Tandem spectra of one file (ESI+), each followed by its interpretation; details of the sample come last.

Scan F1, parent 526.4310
57.0701	213	C4H9+
59.0493	76	C3H7O+
71.0855	267	C5H11+
85.1011	227	C6H13+
87.0439	42	C4H7O2+
89.0595	999
99.1167	34
117.0909	47	C6H13O2+
130.0861	62
133.0857	699
177.1118	215
195.1224	30
221.1379	37
239.1486	36
257.2470	35
283.1748	37
327.2007	408	C14H31O8+
328.2039	31
509.4042	109	C27H57O8+ loss of NH3
Interpretation: Tentatively CCCCCCCCCCCCCOCCOCCOCCOCCOCCOCCOCCO or a related isomer (C27H56O8, [M+NH4]+). Likely class: Organooxygen compounds. (p = 0.68). Retention 7.6 min.
Structure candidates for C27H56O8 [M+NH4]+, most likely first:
- CCCCCCCCCCCCCOCCOCCOCCOCCOCCOCCOCCO 0.68
- CC(C)CCCCCCCCCCOCCOCCOCCOCCOCCOCCOCCO 0.04
- something else 0.28

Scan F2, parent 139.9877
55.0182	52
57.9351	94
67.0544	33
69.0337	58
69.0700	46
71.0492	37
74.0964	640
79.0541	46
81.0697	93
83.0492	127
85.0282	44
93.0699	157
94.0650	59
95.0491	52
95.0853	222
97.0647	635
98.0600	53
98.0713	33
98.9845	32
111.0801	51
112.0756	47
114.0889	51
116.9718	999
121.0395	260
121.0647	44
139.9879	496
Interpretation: Likely inorganic or metal-containing ion. This scan alone may not settle the call. (p = 0.78). Retention 7.2 min.

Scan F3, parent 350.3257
57.0701	862	C4H9+
69.0700	40
70.0742	33
71.0855	898	C5H11+
72.0888	30
81.0699	39
85.1010	640	C6H13+
89.0596	710
95.0853	41	C7H11+
99.1167	87	C7H15+
107.0702	54	C4H11O3+
113.1323	59	C8H17+
127.1480	31
130.0862	35
133.0858	219
151.0963	999	C6H15O4+
152.0996	41
309.2241	61
333.3001	332	C19H41O4+ loss of NH3
334.3028	43
Interpretation: Tentatively 2-[2-(2-tridecoxyethoxy)ethoxy]ethanol, CCCCCCCCCCCCCOCCOCCOCCO or a related isomer (C19H40O4, [M+NH4]+). Likely class: Organooxygen compounds. (p = 0.58). Retention 7.3 min.
Structure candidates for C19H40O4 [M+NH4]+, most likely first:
- 2-[2-(2-tridecoxyethoxy)ethoxy]ethanol, CCCCCCCCCCCCCOCCOCCOCCO 0.58
- 2-[2-[2-(11-methyldodecoxy)ethoxy]ethoxy]ethanol, CC(C)CCCCCCCCCCOCCOCCOCCO 0.07
- something else 0.35

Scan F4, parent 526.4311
57.0701	492	C4H9+
69.0699	62	C5H9+
71.0855	513	C5H11+
73.0647	46	C4H9O+
83.0854	47	C6H11+
85.1011	370	C6H13+
87.0440	67	C4H7O2+
89.0596	999
97.1011	55	C7H13+
99.1168	59	C7H15+
111.1167	42	C8H15+
113.1323	52	C8H17+
117.0909	50	C6H13O2+
130.0861	57
133.0858	726
177.1119	259
221.1378	56
239.1488	37
271.2632	37
283.1747	41	C12H27O7+
315.2887	47
327.2008	216	C14H31O8+
509.4044	321	C27H57O8+ loss of NH3
510.4080	44
526.4332	59	precursor
Interpretation: Tentatively CCCCCCCCCCCCCOCCOCCOCCOCCOCCOCCOCCO or a related isomer (C27H56O8, [M+NH4]+). Likely class: Organooxygen compounds. (p = 0.68). Retention 7.2 min.
Structure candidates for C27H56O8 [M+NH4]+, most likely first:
- CCCCCCCCCCCCCOCCOCCOCCOCCOCCOCCOCCO 0.68
- CC(C)CCCCCCCCCCOCCOCCOCCOCCOCCOCCOCCO 0.04
- something else 0.28

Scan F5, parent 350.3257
57.0702	154	C4H9+
71.0855	167	C5H11+
85.1012	101	C6H13+
89.0596	782
107.0702	63	C4H11O3+
130.0860	51
133.0859	130
147.0801	47
151.0963	999	C6H15O4+
152.0996	32
333.3055	53
Interpretation: Tentatively 2-[2-(2-tridecoxyethoxy)ethoxy]ethanol, CCCCCCCCCCCCCOCCOCCOCCO or a related isomer (C19H40O4, [M+NH4]+). Likely class: Organooxygen compounds. (p = 0.58). Retention 7.6 min.
Structure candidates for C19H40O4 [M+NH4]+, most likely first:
- 2-[2-(2-tridecoxyethoxy)ethoxy]ethanol, CCCCCCCCCCCCCOCCOCCOCCO 0.58
- 2-[2-[2-(11-methyldodecoxy)ethoxy]ethoxy]ethanol, CC(C)CCCCCCCCCCOCCOCCOCCO 0.07
- something else 0.35

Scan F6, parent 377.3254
57.0701	459	C4H9+
69.0699	30
71.0855	457	C5H11+
85.1011	304	C6H13+
89.0596	999
99.1167	43	C7H15+
107.0702	87	C4H11O3+
130.0861	70
133.0858	430
151.0963	82	C6H15O4+
177.1120	95
195.1226	561	C8H19O5+
196.1261	30
337.1042	45
377.3250	101	precursor
Interpretation: Tentatively 2-[2-[2-(2-tridecoxyethoxy)ethoxy]ethoxy]ethanol, CCCCCCCCCCCCCOCCOCCOCCOCCO or a related isomer (C21H44O5, [M+H]+). Likely class: Organooxygen compounds. (p = 0.58). Retention 7.5 min.
Structure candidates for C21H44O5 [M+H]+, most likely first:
- 2-[2-[2-(2-tridecoxyethoxy)ethoxy]ethoxy]ethanol, CCCCCCCCCCCCCOCCOCCOCCOCCO 0.58
- something else 0.42

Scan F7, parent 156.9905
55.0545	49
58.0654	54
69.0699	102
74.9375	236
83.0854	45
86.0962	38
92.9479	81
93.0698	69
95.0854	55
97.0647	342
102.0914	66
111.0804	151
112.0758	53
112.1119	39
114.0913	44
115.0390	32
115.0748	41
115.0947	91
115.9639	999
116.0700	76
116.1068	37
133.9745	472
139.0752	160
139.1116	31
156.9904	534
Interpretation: Likely inorganic or metal-containing ion. This scan alone may not settle the call. (p = 0.78). Retention 7.7 min.

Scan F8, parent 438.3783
57.0701	277	C4H9+
59.0493	100	C3H7O+
71.0855	331	C5H11+
85.1011	167	C6H13+
89.0596	999
107.0701	33
117.0909	41	C6H13O2+
130.0861	64
133.0858	665
151.0962	63	C6H15O4+
177.1120	132
195.1226	53	C8H19O5+
239.1486	725	C10H23O6+
240.1520	44
421.3518	199	C23H49O6+ loss of NH3
422.3556	33
Interpretation: C23H52NO6+; most likely C23H48O6 as [M+NH4]+. No structure assigned. Likely class: Organooxygen compounds. (p = 0.89). Retention 7.6 min.
Structure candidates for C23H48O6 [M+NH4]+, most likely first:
- 2-[2-[2-[2-(2-tridecoxyethoxy)ethoxy]ethoxy]ethoxy]ethanol, CCCCCCCCCCCCCOCCOCCOCCOCCOCCO 0.30
- CCCCCCCCCCCC(C)OCCOCCOCCOCCOCCO (in silico) 0.07
- something else 0.63

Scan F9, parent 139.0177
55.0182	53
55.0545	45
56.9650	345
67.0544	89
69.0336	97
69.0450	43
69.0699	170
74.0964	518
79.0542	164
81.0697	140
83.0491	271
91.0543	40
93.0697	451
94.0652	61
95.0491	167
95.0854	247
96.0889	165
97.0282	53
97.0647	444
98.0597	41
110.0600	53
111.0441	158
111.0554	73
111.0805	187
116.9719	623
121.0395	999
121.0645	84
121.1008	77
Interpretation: Unknown. Retention 6.6 min.

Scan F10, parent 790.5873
57.0701	326	C4H9+
59.0493	57	C3H7O+
69.0699	39
71.0855	354	C5H11+
73.0647	85	C4H9O+
85.1011	237	C6H13+
87.0440	146	C4H7O2+
89.0596	999	C4H9O2+
99.1166	47	C7H15+
107.0702	32
111.1169	32
113.1322	38
117.0908	111	C6H13O2+
130.0861	63
131.0701	51	C6H11O3+
133.0858	649	C6H13O3+
175.0963	32
177.1119	252	C8H17O4+
183.2110	31
221.1377	57	C10H21O5+
271.2631	36
315.2892	39
773.5609	37
790.5848	59	precursor
Interpretation: C39H84NO14+; most likely C39H80O14 as [M+NH4]+. No structure assigned. Likely class: Organooxygen compounds. (p = 0.89). Retention 7.3 min.
Structure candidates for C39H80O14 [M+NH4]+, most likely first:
- CCCCCCCCCCCCCOCCOCCOCCOCCOCCOCCOCCOCCOCCOCCOCCOCCOCCO 0.26
- CC(C)CCCCCCCCCCOCCOCCOCCOCCOCCOCCOCCOCCOCCOCCOCCOCCOCCO 0.05
- something else 0.69

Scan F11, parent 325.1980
186.2217	15
269.1356	29	C12H22NaO5+ loss of C4H8
325.1980	999	precursor
Interpretation: Best ion formula, uncertain: C16H30NaO5+. This scan alone may not settle the call. (p = 0.82). Retention 7.4 min.
Structure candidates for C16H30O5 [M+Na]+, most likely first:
- dibutyl 2-butoxybutanedioate, CCCCOC(=O)CC(OCCCC)C(=O)OCCCC 0.29
- 10-(2-butoxyethoxy)-10-oxodecanoic acid, CCCCOCCOC(=O)CCCCCCCCC(=O)O 0.05
- something else 0.66

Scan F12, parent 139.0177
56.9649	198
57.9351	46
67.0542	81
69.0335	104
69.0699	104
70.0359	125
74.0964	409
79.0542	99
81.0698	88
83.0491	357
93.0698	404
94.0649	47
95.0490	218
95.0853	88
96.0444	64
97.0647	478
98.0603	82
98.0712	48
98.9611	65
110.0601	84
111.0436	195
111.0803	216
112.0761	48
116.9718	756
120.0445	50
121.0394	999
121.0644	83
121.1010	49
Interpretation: No annotation. Retention 6.9 min.

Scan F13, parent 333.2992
57.0701	493	C4H9+
71.0855	508	C5H11+
85.1011	310	C6H13+
89.0596	999
91.0540	44	C7H7+
99.1166	30
107.0701	66	C4H11O3+
130.0863	83
133.0858	166
151.0962	592	C6H15O4+
180.9891	47
Interpretation: Tentatively 2-[2-(2-tridecoxyethoxy)ethoxy]ethanol, CCCCCCCCCCCCCOCCOCCOCCO or a related isomer (C19H40O4, [M+H]+). Likely class: Organooxygen compounds. (p = 0.65). Retention 7.5 min.
Structure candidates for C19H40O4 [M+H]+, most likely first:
- 2-[2-(2-tridecoxyethoxy)ethoxy]ethanol, CCCCCCCCCCCCCOCCOCCOCCO 0.65
- 2-[2-[2-(11-methyldodecoxy)ethoxy]ethoxy]ethanol, CC(C)CCCCCCCCCCOCCOCCOCCO 0.04
- something else 0.31

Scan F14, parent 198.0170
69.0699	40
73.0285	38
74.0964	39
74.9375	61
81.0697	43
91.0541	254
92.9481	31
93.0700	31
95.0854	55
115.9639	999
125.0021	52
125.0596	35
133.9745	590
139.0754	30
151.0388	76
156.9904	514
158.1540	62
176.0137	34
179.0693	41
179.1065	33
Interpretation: No confident match or formula. Retention 7.4 min.

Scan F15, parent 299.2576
55.0545	235	C4H7+
57.0701	680	C4H9+
62.0602	999
67.0543	330	C5H7+
69.0699	772	C5H9+
71.0855	489	C5H11+
81.0698	656	C6H9+
83.0854	770	C6H11+
85.1011	194	C6H13+
93.0695	155	C7H9+
95.0854	694	C7H11+
97.1011	764	C7H13+
107.0854	188	C8H11+
109.1011	533	C8H13+
111.1167	396	C8H15+
119.0852	188	C9H11+
121.1009	201	C9H13+
123.1167	277	C9H15+
133.1010	226	C10H13+
135.1169	146	C10H15+
147.1167	189	C11H15+
149.1319	176	C11H17+
155.1428	138	C10H19O+
161.1323	164	C12H17+
175.1477	149
245.2259	395	C18H29+ loss of 3 H2O
263.2369	321	C18H31O+ loss of 2 H2O
283.2627	152
Interpretation: Ion formula C18H35O3+; adduct and structure open. Likely class: Fatty Acyls. (p = 1.00). Retention 7.5 min.

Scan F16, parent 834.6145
59.0494	269	C3H7O+
69.0698	42	C5H9+
71.0855	778	C5H11+
73.0647	71	C4H9O+
83.0855	49	C6H11+
85.1011	204	C6H13+
87.0440	199	C4H7O2+
89.0596	999	C4H9O2+
97.1013	61	C7H13+
99.1167	43	C7H15+
107.0704	34
113.1323	80	C8H17+
117.0909	184	C6H13O2+
130.0862	88
131.0705	52	C6H11O3+
133.0858	672	C6H13O3+
171.1737	54	C11H23O+
175.0965	40	C8H15O4+
177.1120	231	C8H17O4+
183.2108	34
221.1375	54	C10H21O5+
229.2158	74	C14H29O2+
271.2630	32
817.5908	31
834.6064	58	precursor
Interpretation: Tentatively CCCCCCCCCCCCCOCCOCCOCCOCCOCCOCCOCCOCCOCCOCCOCCOCCOCCOCCO or a related isomer (C41H84O15, [M+NH4]+). Likely class: Organooxygen compounds. (p = 0.52). Retention 7.3 min.
Structure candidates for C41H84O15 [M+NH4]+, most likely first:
- CCCCCCCCCCCCCOCCOCCOCCOCCOCCOCCOCCOCCOCCOCCOCCOCCOCCOCCO 0.15
- CCCCCCCCCCOCC(C)OCC(C)OCC(C)OCCOCCOCCOCCOCCOCCOCCOCCOCCOCCOCCO (in silico) 0.10
- something else 0.75

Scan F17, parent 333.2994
57.0701	999	C4H9+
69.0700	42	C5H9+
71.0855	951	C5H11+
72.0889	30
85.1011	616	C6H13+
89.0596	914
91.0540	59	C7H7+
99.1167	47	C7H15+
103.0390	35
107.0703	81	C4H11O3+
113.1325	41	C8H17+
130.0861	58
133.0858	194
150.0627	33
151.0963	594	C6H15O4+
240.2681	32
Interpretation: Tentatively 2-[2-(2-tridecoxyethoxy)ethoxy]ethanol, CCCCCCCCCCCCCOCCOCCOCCO or a related isomer (C19H40O4, [M+H]+). Likely class: Organooxygen compounds. (p = 0.64). Retention 7.3 min.
Structure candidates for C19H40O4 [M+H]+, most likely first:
- 2-[2-(2-tridecoxyethoxy)ethoxy]ethanol, CCCCCCCCCCCCCOCCOCCOCCO 0.64
- 2-[2-[2-(11-methyldodecoxy)ethoxy]ethoxy]ethanol, CC(C)CCCCCCCCCCOCCOCCOCCO 0.04
- something else 0.32

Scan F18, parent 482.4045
57.0701	388	C4H9+
69.0699	37
71.0855	405	C5H11+
83.0854	35
85.1011	282	C6H13+
87.0440	32
89.0596	999
97.1011	44	C7H13+
99.1167	52	C7H15+
107.0702	32
113.1323	38
130.0862	69
133.0858	667
177.1120	237
195.1226	44	C8H19O5+
239.1486	38
271.2630	37
283.1748	411	C12H27O7+
465.3782	317	C25H53O7+ loss of NH3
466.3817	51
Interpretation: C25H56NO7+; most likely C25H52O7 as [M+NH4]+. No structure assigned. Likely class: Organooxygen compounds. This scan alone may not settle the call. (p = 0.84). Retention 7.4 min.
Structure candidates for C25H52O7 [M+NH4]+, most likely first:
- CCCCCCCCCCCCCOCCOCCOCCOCCOCCOCCO 0.22
- CCCCCCCCCCCC(C)OCCOCCOCCOCCOCCOCCO (in silico) 0.06
- something else 0.72

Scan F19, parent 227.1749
55.0545	48	C4H7+
67.0542	41	C5H7+
81.0698	52	C6H9+
83.0854	102	C6H11+
95.0854	111	C7H11+
97.1011	64	C7H13+
100.1120	999	C6H14N+
101.1153	34
107.0855	33
109.1011	118	C8H13+
116.9515	64
117.9593	46
118.9674	38
119.9751	89
125.0959	39
134.9621	68
141.9832	36
142.9909	56
163.9646	172
175.1479	88
186.9807	134
193.1586	41
209.1651	288	C12H21N2O+ loss of H2O
227.1753	622	precursor
Interpretation: Best ion formula, uncertain: C12H23N2O2+. (p = 0.83). Retention 7.5 min.

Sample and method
Source given for the study: built environment
Mass spectrometer: Q Exactive
Material: cloth surface swab
Method: C18 positive ESI Q Exactive Plus
Extract: 50% ethanol
Setting: office building
Surface location: floor_addIfOfficeOrLab
Title: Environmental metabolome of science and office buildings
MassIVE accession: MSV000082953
